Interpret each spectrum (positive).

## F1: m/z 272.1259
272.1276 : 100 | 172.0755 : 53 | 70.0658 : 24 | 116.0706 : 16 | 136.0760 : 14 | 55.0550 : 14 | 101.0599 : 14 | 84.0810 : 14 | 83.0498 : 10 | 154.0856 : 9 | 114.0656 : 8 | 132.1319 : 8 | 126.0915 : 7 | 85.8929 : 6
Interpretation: Low-mass fragments fit 136.0760 C8H10NO+, 126.0915 C7H12NO+, 116.0706 C5H10NO2+, 101.0599 C5H9O2+, 84.0810 C5H10N+, 83.0498 C5H7O+, 70.0658 C4H8N+, 55.0550 C4H7+. No confident formula. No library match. RT 1.8 min.

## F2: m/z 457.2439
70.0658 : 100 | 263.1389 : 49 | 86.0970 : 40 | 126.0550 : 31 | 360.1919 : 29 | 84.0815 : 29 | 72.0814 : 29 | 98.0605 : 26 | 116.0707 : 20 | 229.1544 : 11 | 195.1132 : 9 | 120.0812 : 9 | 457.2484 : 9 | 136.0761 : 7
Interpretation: C24H33N4O5+; most likely C24H32N4O5 as [M+H]+. No structure assigned. This scan alone may not settle the call. (p = 0.92). RT 2.7 min.
Chance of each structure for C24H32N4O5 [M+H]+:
  O=C(O)C(Cc1ccccc1)NC(=O)C1CCCN1C(=O)C1CCCN1C(=O)C1CCCN1 (in silico), p=20%
  something else, p=80%
Assigned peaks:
  457.2484 C24H33N4O5+ (precursor)
  360.1919 C19H26N3O4+ (C5H7NO lost)
  263.1389 C14H19N2O3+ (C10H14N2O2 lost)
  229.1544 C11H21N2O3+
  195.1132 C10H15N2O2+
  136.0761 C8H10NO+
  126.0550 C6H8NO2+
  120.0812 C8H10N+
  116.0707 C5H10NO2+
  98.0605 C5H8NO+
  86.0970 C5H12N+
  84.0815 C5H10N+
  72.0814 C4H10N+
  70.0658 C4H8N+

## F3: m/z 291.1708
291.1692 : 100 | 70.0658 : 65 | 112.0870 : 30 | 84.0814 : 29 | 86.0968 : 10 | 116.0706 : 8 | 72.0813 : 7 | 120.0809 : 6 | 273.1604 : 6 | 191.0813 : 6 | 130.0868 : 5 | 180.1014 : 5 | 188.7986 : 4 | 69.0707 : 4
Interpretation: Best ion formula, uncertain: C16H23N2O3+. (p = 0.64). RT 2.3 min.
Assigned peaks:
  291.1692 C16H23N2O3+ (precursor)
  273.1604 C16H21N2O2+ (H2O lost)
  191.0813 C10H11N2O2+ (C6H12O lost)
  180.1014 C10H14NO2+ (C6H9NO lost)
  130.0868 C6H12NO2+ (C10H11NO lost)
  120.0809 C8H10N+ (C8H13NO3 lost)
  116.0706 C5H10NO2+ (C11H13NO lost)
  86.0968 C5H12N+
  84.0814 C5H10N+
  72.0813 C4H10N+
  70.0658 C4H8N+
  69.0707 C5H9+

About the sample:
Organism or sample type: Rattus norvegicus
Mass spectrometer: Q Exactive
Study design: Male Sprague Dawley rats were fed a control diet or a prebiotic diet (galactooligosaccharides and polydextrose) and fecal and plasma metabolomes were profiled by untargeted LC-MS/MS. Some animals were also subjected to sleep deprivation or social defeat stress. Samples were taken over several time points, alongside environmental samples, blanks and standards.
Strain: Sprague Dawley
Method: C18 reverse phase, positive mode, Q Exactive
Latitude and longitude as deposited: 42.06 N, 87.67 W
Extract: methanol-water methanol-water (1:1)
Material: feces
Time: time point 1
Treatment: control diet
Project: ONR Primary - Stool and Plasma
Tags: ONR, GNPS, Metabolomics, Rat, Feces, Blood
